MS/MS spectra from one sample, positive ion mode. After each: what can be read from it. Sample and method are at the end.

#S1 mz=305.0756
70.0654; 19 C4H8N+,
74.0602; 20,
86.0966; 21,
90.9766; 10,
116.0493; 10 C8H6N+,
129.1018; 10,
144.0445; 32 C9H6NO+,
172.0390; 83 C10H6NO2+,
188.0706; 39 C11H10NO2+,
190.0494; 39 C10H8NO3+,
199.0491; 10 C11H7N2O2+,
205.0969; 17 C11H13N2O2+ loss of C3O4,
215.0809; 16 C12H11N2O2+ loss of C2H2O4,
238.0381; 13,
246.0076; 5,
264.0174; 100,
282.0280; 76,
305.0759; 83 C14H13N2O6+ (precursor)
ID: Likely formula C14H12N2O6 ([M+H]+, ion C14H13N2O6+). Class: Carboxylic acids and derivatives. Confidence 0.94. Elutes at 1.6 min.
Possible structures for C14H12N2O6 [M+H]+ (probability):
- 21% 2-(2-oxo-1,2-dihydroquinoline-4-carboxamido)succinic acid, O=C(O)CC(NC(=O)c1cc(O)nc2ccccc12)C(=O)O
- 13% N#CC(=Cc1ccc(O)cc1)C(=O)NC(CC(=O)O)C(=O)O (in silico)
- 66% none of these

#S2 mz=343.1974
70.0654; 100 C4H8N+,
72.0812; 7 C4H10N+,
84.0807; 7 C5H10N+,
86.0964; 31 C5H12N+,
105.0333; 29 C7H5O+,
140.0676; 9,
155.0813; 27 C7H11N2O2+,
163.0752; 41 C10H11O2+,
185.0913; 11 C8H13N2O3+,
195.0770; 6 C9H11N2O3+,
212.1018; 8 C9H14N3O3+,
213.0883; 6 C9H13N2O4+,
229.1547; 42 C11H21N2O3+,
267.1334; 32 C13H19N2O4+ loss of C2H8N2O,
268.1369; 5,
309.1432; 38,
326.1707; 7 C15H24N3O5+ loss of NH3,
343.2006; 6 C15H27N4O5+ (precursor)
ID: [M+H]+ of C15H26N4O5; a weak lead is Asn-Pro-Ile, CCC(C)C(NC(=O)C1CCCN1C(=O)C(N)CC(N)=O)C(=O)O or something close to it. Confidence 0.51. Elutes at 1.4 min.
Possible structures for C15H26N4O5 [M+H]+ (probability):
- 13% Asn-Pro-Ile, CCC(C)C(NC(=O)C1CCCN1C(=O)C(N)CC(N)=O)C(=O)O
- 8% Asn-Pro-Leu, CC(C)CC(NC(=O)C1CCCN1C(=O)C(N)CC(N)=O)C(=O)O
- 79% none of these

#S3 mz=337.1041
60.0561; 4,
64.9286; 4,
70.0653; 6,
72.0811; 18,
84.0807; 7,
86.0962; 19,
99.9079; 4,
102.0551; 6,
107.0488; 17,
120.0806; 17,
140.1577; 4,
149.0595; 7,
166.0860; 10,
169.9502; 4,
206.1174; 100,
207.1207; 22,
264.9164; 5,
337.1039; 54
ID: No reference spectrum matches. Tentative formulas, best first: C16H21N2O2S2+ (score 0.35, explains 80%); C15H17N2O7+ (score 0.11, explains 72%). Small ions: 120.0806 C8H10N+, 102.0551 C4H8NO2+, 86.0962 C5H12N+, 84.0807 C5H10N+, 72.0811 C4H10N+, 70.0653 C4H8N+. Elutes at 1.4 min.

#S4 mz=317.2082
70.0654; 37 C4H8N+,
72.0810; 8 C4H10N+,
84.0808; 100 C5H10N+,
86.0965; 30 C5H12N+,
98.0964; 22 C6H12N+,
124.0193; 5,
128.0706; 58 C6H10NO2+,
129.1018; 7 C6H13N2O+,
129.9723; 5,
130.0864; 56 C6H12NO2+,
132.1021; 8 C6H14NO2+,
142.0862; 27 C7H12NO2+,
149.0598; 12 C9H9O2+,
150.0628; 21,
157.0967; 12 C7H13N2O2+,
185.0917; 6 C8H13N2O3+,
203.1033; 40 C8H15N2O4+,
317.2072; 33 C15H29N2O5+ (precursor)
ID: Likely formula C15H28N2O5 ([M+H]+, ion C15H29N2O5+). Class: Carboxylic acids and derivatives. Confidence 0.85. Elutes at 1.3 min.

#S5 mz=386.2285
70.0654; 6 C4H8N+,
72.0809; 3 C4H10N+,
83.0601; 2 C4H7N2+,
86.0964; 3 C5H12N+,
95.0604; 6 C5H7N2+,
110.0712; 35 C5H8N3+,
112.0867; 6 C5H10N3+,
156.0767; 15 C6H10N3O2+,
217.1184; 3 C9H17N2O4+,
229.1544; 3 C11H21N2O3+,
340.2232; 24 C17H30N3O4+ loss of CH2O2,
341.2264; 4,
386.2284; 100 C18H32N3O6+ (precursor)
ID: Best ion formula, uncertain: C18H32N3O6+. Class: Carboxylic acids and derivatives. Confidence 0.89. Elutes at 1.6 min.

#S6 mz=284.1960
57.0703; 5 C4H9+,
69.0702; 7 C5H9+,
70.0655; 4 C4H8N+,
72.0811; 5 C4H10N+,
81.0700; 5 C6H9+,
86.0963; 5 C5H12N+,
89.0596; 5,
95.0602; 6 C5H7N2+,
95.0855; 5 C7H11+,
110.0711; 67 C5H8N3+,
112.0867; 7 C5H10N3+,
127.0865; 4 C6H11N2O+,
152.0564; 4,
156.0765; 22 C6H10N3O2+,
157.1745; 4,
225.0757; 29,
238.1910; 28 C13H24N3O+ loss of CH2O2,
284.1965; 100 C14H26N3O3+ (precursor)
ID: Likely formula C14H25N3O3 ([M+H]+, ion C14H26N3O3+). Class: Carboxylic acids and derivatives. Confidence 0.90. Elutes at 1.4 min.
Possible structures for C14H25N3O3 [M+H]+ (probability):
- 13% CCCCCCCC(O)NC(Cc1cnc[nH]1)C(=O)O (in silico)
- 87% none of these

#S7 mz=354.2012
70.0654; 10 C4H8N+,
84.0807; 12 C5H10N+,
86.0961; 6 C5H12N+,
110.0710; 43 C5H8N3+,
116.0706; 8 C5H10NO2+,
120.0802; 8 C8H10N+,
129.1020; 7 C6H13N2O+,
130.0973; 8 C5H12N3O+,
156.0768; 12 C6H10N3O2+,
161.0922; 13 C6H13N2O3+,
166.0863; 13 C9H12NO2+,
189.0870; 12 C7H13N2O4+,
208.0959; 7 C11H14NO3+,
221.0550; 10,
274.8868; 6,
308.1960; 34 C16H26N3O3+ loss of CH2O2,
339.8152; 6,
354.2030; 100 C17H28N3O5+ (precursor)
ID: Best ion formula, uncertain: C17H28N3O5+. A better scan would help confirm this. Confidence 0.68. Elutes at 1.4 min.

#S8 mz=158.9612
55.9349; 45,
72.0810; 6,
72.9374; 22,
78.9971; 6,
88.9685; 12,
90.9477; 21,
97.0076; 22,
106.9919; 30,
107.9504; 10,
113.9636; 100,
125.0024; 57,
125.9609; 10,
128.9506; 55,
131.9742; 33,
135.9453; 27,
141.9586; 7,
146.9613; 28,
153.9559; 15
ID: Likely inorganic or metal-containing ion. Confidence 0.80. Elutes at 1.2 min.

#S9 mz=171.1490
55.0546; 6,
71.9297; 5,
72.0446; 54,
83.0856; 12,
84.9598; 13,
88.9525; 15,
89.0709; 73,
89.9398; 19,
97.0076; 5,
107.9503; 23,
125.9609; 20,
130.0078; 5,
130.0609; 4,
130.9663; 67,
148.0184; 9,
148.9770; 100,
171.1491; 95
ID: Best ion formula, uncertain: C9H19N2O+. May be an in-source fragment. Much of the strong signal is not assigned to this ion. Elutes at 1.2 min.

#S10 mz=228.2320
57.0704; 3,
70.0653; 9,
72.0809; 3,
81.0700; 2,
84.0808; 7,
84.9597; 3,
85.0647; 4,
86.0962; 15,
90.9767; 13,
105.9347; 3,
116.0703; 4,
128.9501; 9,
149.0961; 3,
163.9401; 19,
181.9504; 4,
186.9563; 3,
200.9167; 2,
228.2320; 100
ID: Best ion formula, uncertain: C14H30NO+. A better scan would help confirm this. Elutes at 1.5 min.

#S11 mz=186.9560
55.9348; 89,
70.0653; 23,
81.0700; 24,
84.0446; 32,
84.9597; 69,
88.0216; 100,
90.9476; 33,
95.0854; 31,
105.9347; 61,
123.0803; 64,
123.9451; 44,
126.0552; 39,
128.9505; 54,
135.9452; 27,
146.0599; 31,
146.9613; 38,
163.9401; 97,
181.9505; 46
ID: Likely inorganic or metal-containing ion. Confidence 0.80. Elutes at 1.5 min.

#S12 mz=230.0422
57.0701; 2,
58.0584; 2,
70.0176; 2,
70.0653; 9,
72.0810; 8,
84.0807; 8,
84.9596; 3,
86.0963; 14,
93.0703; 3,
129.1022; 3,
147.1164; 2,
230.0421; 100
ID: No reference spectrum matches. Tentative formulas, best first: C5H13NO7P+ (score 0.35, explains 67%). Small ions: 72.0810 C4H10N+, 70.0653 C4H8N+. Elutes at 1.6 min.

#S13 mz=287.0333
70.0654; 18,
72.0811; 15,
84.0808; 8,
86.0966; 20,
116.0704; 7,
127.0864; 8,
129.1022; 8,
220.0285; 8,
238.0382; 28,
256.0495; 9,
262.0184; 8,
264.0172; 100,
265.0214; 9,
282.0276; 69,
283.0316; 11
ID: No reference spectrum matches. Formula: undetermined. Small ions: 86.0966 C5H12N+, 84.0808 C5H10N+, 72.0811 C4H10N+, 70.0654 C4H8N+. Elutes at 1.6 min.

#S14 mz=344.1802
70.0654; 100 C4H8N+,
72.0810; 17 C4H10N+,
84.0809; 6 C5H10N+,
86.0964; 41 C5H12N+,
88.0392; 7 C3H6NO2+,
105.0334; 16 C7H5O+,
125.0708; 9 C6H9N2O+,
129.1017; 8 C6H13N2O+,
132.1015; 5 C6H14NO2+,
155.0821; 6 C7H11N2O2+,
163.0751; 20 C10H11O2+,
167.0812; 6 C8H11N2O2+,
185.0918; 64 C8H13N2O3+,
213.0864; 22 C9H13N2O4+,
229.1543; 42 C11H21N2O3+,
267.1337; 7 C13H19N2O4+ loss of C2H7NO2,
309.1436; 6 C15H21N2O5+ loss of H2O + NH3,
344.1794; 14 C15H26N3O6+ (precursor)
ID: [M+H]+ of C15H25N3O6; a weak lead is Asp-Pro-Ile, CCC(C)C(NC(=O)C1CCCN1C(=O)C(N)CC(=O)O)C(=O)O or something close to it. Confidence 0.52. Elutes at 1.5 min.
Possible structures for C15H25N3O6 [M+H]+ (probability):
- 24% Asp-Pro-Ile, CCC(C)C(NC(=O)C1CCCN1C(=O)C(N)CC(=O)O)C(=O)O
- 16% Asp-Pro-Leu, CC(C)CC(NC(=O)C1CCCN1C(=O)C(N)CC(=O)O)C(=O)O
- 60% none of these

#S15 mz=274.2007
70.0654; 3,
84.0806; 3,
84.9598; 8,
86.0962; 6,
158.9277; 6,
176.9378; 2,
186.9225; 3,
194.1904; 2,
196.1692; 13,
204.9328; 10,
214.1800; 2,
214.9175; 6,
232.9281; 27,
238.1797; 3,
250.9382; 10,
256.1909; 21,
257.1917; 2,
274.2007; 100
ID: Likely formula C14H27NO4 ([M+H]+, ion C14H28NO4+). Elutes at 1.2 min.

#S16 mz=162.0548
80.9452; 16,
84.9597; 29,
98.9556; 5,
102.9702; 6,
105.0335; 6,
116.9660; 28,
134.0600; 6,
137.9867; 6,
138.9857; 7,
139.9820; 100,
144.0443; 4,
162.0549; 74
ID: Likely magnesium adduct ion: MgC3H12N3OS+. Confidence 0.56. Elutes at 1.5 min.

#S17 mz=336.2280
60.0560; 5,
72.0808; 6 C4H10N+,
84.0808; 5 C5H10N+,
86.0965; 7 C5H12N+,
102.0548; 7 C4H8NO2+,
107.0492; 5 C7H7O+,
114.0912; 7 C6H12NO+,
149.0591; 4 C9H9O2+,
206.1174; 100 C12H16NO2+,
207.1207; 7,
336.2268; 69 C18H30N3O3+ (precursor)
ID: Likely formula C18H29N3O3 ([M+H]+, ion C18H30N3O3+). Confidence 0.74. Elutes at 1.4 min.
Possible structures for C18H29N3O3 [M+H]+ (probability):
- 15% CC(=O)NCCCCNCCCNC(=O)CCc1ccc(O)cc1 (in silico)
- 3% CC(=O)NCCCNCCCCNC(=O)CCc1ccc(O)cc1 (in silico)
- 82% none of these

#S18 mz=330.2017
70.0654; 100 C4H8N+,
71.0687; 5,
74.0602; 15 C3H8NO+,
84.0808; 16 C5H10N+,
86.0965; 16 C5H12N+,
127.0863; 6 C6H11N2O+,
130.0861; 13 C6H12NO2+,
132.1014; 4 C6H14NO2+,
153.1024; 6 C8H13N2O+,
155.0816; 6 C7H11N2O2+,
171.1127; 36 C8H15N2O2+,
199.1075; 27 C9H15N2O3+,
229.1545; 90 C11H21N2O3+,
230.1577; 13,
330.2016; 26 C15H28N3O5+ (precursor)
ID: Likely formula C15H27N3O5 ([M+H]+, ion C15H28N3O5+). Class: Carboxylic acids and derivatives. Confidence 1.00. Elutes at 1.5 min.
Possible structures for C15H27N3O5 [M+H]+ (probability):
- 27% Thr-Pro-Ile, CCC(C)C(NC(=O)C1CCCN1C(=O)C(N)C(C)O)C(=O)O
- 15% Thr-Pro-Leu, CC(C)CC(NC(=O)C1CCCN1C(=O)C(N)C(C)O)C(=O)O
- 58% none of these

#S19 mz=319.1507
70.0654; 12 C4H8N+,
84.0809; 6 C5H10N+,
86.0965; 8 C5H12N+,
120.0808; 8 C8H10N+,
173.0924; 6 C7H13N2O3+,
188.0707; 5 C11H10NO2+,
231.0756; 12 C12H11N2O3+ loss of C2H8N4,
233.1394; 7 C12H17N4O+ loss of C2H2N2O2,
252.0243; 9,
259.1184; 25 C13H15N4O2+ loss of CH4N2O,
277.1288; 100 C13H17N4O3+ loss of CH2N2,
278.1321; 21,
284.1139; 7 C14H14N5O2+ loss of H2O + NH3,
302.1235; 49 C14H16N5O3+ loss of NH3,
303.1273; 12,
319.1513; 80 C14H19N6O3+ (precursor)
ID: Best ion formula, uncertain: C14H19N6O3+. A better scan would help confirm this. Confidence 0.75. Elutes at 1.6 min.

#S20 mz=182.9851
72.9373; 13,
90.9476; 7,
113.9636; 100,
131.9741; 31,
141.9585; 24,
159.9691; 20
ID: Likely inorganic or metal-containing ion. Confidence 0.80. Elutes at 1.4 min.

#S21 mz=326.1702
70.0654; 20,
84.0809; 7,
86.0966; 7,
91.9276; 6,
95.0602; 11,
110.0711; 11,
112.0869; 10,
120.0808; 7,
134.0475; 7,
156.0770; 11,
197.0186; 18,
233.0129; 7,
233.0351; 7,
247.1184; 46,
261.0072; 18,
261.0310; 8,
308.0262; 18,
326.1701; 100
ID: Ion formula C15H24N3O5+; adduct and structure open. A better scan would help confirm this. Elutes at 1.5 min.

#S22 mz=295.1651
72.0812; 7 C4H10N+,
86.0964; 100 C5H12N+,
101.0709; 5 C4H9N2O+,
120.0804; 19 C8H10N+,
136.0761; 6 C8H10NO+,
166.0869; 14 C9H12NO2+,
182.0815; 6 C9H12NO3+
ID: [M+H]+ of C15H22N2O4; a weak lead is H-Leu-Tyr-OH, CC(C)CC(N)C(=O)NC(Cc1ccc(O)cc1)C(=O)O or something close to it. Class: Carboxylic acids and derivatives. Confidence 0.53. Elutes at 1.4 min.
Possible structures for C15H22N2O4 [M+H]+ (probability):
- 53% H-Leu-Tyr-OH, CC(C)CC(N)C(=O)NC(Cc1ccc(O)cc1)C(=O)O
- 11% Ile-Tyr, CCC(C)C(N)C(=O)NC(Cc1ccc(O)cc1)C(=O)O
- 36% none of these

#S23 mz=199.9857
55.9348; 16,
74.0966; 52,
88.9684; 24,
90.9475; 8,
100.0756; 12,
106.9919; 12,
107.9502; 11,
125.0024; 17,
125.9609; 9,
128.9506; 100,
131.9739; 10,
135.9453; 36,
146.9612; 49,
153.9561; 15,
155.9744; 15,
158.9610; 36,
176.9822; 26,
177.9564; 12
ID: Likely iron adduct ion: FeC5H8N2O3+. A better scan would help confirm this. Confidence 0.90. Elutes at 1.2 min.

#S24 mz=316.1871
60.0448; 5 C2H6NO+,
70.0654; 62 C4H8N+,
72.0810; 5 C4H10N+,
84.0808; 15 C5H10N+,
86.0965; 78 C5H12N+,
105.0334; 17 C7H5O+,
116.0705; 4 C5H10NO2+,
149.0597; 100 C9H9O2+,
150.0631; 12,
157.0974; 39 C7H13N2O2+,
185.0920; 26 C8H13N2O3+,
199.1801; 22 C11H23N2O+,
227.1763; 5 C12H23N2O2+ loss of C2H3NO3,
229.1541; 39 C11H21N2O3+ loss of C3H5NO2,
232.9277; 11,
316.1855; 5 C14H26N3O5+ (precursor)
ID: [M+H]+ of C14H25N3O5; a weak lead is Ser-Pro-Ile, CCC(C)C(NC(=O)C1CCCN1C(=O)C(N)CO)C(=O)O or something close to it. Confidence 0.51. Elutes at 1.4 min.
Possible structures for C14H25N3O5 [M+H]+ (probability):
- 14% Ser-Pro-Ile, CCC(C)C(NC(=O)C1CCCN1C(=O)C(N)CO)C(=O)O
- 86% none of these

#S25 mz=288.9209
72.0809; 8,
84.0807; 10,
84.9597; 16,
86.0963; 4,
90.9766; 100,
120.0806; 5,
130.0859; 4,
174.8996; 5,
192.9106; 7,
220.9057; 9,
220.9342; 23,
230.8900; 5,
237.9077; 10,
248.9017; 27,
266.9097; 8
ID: Likely inorganic or metal-containing ion. Confidence 0.80. Elutes at 1.3 min.

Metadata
Organism: Mus musculus
Mass spectrometer: Q Exactive
Method: C18 UHPLC, Q Exactive, positive mode
Strain: C57BL/6N
Material: feces
Title: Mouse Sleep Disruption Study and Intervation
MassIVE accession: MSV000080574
